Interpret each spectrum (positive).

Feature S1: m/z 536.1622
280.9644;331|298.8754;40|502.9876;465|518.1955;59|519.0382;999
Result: Likely siloxane background ion. This scan alone may not settle the call. Elutes at 18.5 min.

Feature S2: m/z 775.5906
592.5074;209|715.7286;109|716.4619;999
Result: Best ion formula, uncertain: C42H84N2O8P+. Much of the strong signal is not assigned to this ion. Elutes at 19.1 min.

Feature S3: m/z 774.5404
184.0056;53|385.2132;319 = C20H34O5P+|390.2193;999|633.4385;36|756.4720;104
Result: Tentatively the lipid PE 40:6 (C45H78NO8P, [M+H-H2O]+). Elutes at 19.5 min.

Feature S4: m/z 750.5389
361.2781;246|364.2647;456|387.2949;230|390.2630;999 = C23H36NO4+|609.4740;56|732.5068;162 = C43H73O7P+•
Result: Best ion formula, uncertain: C43H77NO7P+. Elutes at 19.9 min.

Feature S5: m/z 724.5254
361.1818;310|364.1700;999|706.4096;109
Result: Best ion formula, uncertain: C41H75NO7P+. This scan alone may not settle the call. Elutes at 20.0 min.

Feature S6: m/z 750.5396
361.2105;232|364.2060;72 = C27H26N+|387.2501;41 = C17H40O7P+|390.2159;999|609.4468;30|732.4338;110
Result: Ion formula C43H77NO7P+; adduct and structure open. Likely class: Glycerophospholipids. This scan alone may not settle the call. Elutes at 20.1 min.

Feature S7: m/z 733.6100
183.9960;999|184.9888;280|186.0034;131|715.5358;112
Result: Best ion formula, uncertain: C41H84N2O6P+. What was isolated is the M+2 isotope of that ion. Elutes at 20.2 min.

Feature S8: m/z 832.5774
146.9815;404 = C2H5NaO4P+|341.3043;71 = C21H41O3+|489.2374;46 = C25H39NaO6P+|627.5344;158 = C41H71O4+|649.5152;999|650.5242;38|773.5084;189 = C43H75NaO8P+ (C3H9N lost)|832.5822;51 = precursor
Result: Tentatively the lipid PC 38:4 (C46H84NO8P, [M+Na]+). Elutes at 20.3 min.

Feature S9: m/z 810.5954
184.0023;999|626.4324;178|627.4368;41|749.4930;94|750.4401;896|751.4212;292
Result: Probably PC 38:4, C46H84NO8P, as [M+H]+. Much of the strong signal is not assigned to this ion. Elutes at 20.5 min.

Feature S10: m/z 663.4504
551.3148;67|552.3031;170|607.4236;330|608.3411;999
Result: Ion formula C42H64O4P+; adduct and structure open. This scan alone may not settle the call. Much of the strong signal is not assigned to this ion. Elutes at 20.7 min.

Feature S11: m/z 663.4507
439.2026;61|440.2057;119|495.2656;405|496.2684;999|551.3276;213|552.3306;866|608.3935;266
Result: [M+H]+ of C42H63O4P, probably Tris(2,4-di-tert-butylphenyl)phosphate, CC(C)(C)c1ccc(OP(=O)(Oc2ccc(C(C)(C)C)cc2C(C)(C)C)Oc2ccc(C(C)(C)C)cc2C(C)(C)C)c(C(C)(C)C)c1. Much of the strong signal is not assigned to this ion. Elutes at 20.9 min.

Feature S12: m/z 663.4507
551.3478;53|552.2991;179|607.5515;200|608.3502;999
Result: Ion formula C42H64O4P+; adduct and structure open. This scan alone may not settle the call. Much of the strong signal is not assigned to this ion. Elutes at 20.9 min.

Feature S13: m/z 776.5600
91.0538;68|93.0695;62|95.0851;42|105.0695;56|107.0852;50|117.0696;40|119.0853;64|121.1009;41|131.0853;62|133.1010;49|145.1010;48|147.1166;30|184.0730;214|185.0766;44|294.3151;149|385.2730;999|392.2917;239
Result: Small ions: 131.0853 C10H11+, 119.0853 C9H11+, 105.0695 C8H9+, 93.0695 C7H9+, 91.0538 C7H7+. Elutes at 21.2 min.

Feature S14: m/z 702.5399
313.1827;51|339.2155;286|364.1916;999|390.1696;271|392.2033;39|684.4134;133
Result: Best ion formula, uncertain: C39H77NO7P+. Elutes at 21.5 min.

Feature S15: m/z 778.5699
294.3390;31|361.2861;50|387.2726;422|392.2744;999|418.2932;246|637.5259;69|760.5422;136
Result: Best ion formula, uncertain: C45H81NO7P+. This scan alone may not settle the call. Elutes at 21.7 min.

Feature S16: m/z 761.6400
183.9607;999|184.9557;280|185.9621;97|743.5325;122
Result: Best ion formula, uncertain: C43H88N2O6P+. What was isolated is the M+2 isotope of that ion. Elutes at 21.9 min.

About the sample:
Species: Homo sapiens
Instrument: LTQ Velos ETD
Preparation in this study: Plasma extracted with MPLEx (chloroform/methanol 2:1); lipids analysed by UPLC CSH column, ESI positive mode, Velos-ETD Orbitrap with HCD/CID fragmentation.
Method: LC-MS/MS lipidomics, positive mode
Clinical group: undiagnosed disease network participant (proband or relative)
Material: blood plasma
Dataset: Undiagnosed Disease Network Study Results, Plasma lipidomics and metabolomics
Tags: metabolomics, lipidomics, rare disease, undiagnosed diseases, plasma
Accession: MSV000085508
